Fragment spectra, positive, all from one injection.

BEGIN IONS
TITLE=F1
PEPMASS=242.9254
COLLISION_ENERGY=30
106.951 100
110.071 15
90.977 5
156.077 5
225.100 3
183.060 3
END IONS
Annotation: Reads as salt cluster ion (C3H3O6Na3K+). (p = 0.97). RT = 0.6 min

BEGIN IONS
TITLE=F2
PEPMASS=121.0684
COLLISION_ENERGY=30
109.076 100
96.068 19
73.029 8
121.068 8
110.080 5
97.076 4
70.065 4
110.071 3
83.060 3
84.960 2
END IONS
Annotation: Formula: undetermined. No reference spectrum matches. RT = 0.5 min

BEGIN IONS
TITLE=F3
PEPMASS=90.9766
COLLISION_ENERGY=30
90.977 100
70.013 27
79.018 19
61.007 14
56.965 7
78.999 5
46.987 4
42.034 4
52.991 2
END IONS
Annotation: Precursor loses CO2 to 46.987. Formula: undetermined. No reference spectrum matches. RT = 0.6 min

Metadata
Organism or sample type: Lacticaseibacillus casei
Mass spectrometer: Thermo Orbitrap Exploris 120
Dose: 1.5 mM
Medium: MRS
Genotype: evolved strain
Method: positive ion mode, reversed phase
Time: 2 hours
Material: bacterial cells
Treatment: hydrogen peroxide oxidative stress
Dataset: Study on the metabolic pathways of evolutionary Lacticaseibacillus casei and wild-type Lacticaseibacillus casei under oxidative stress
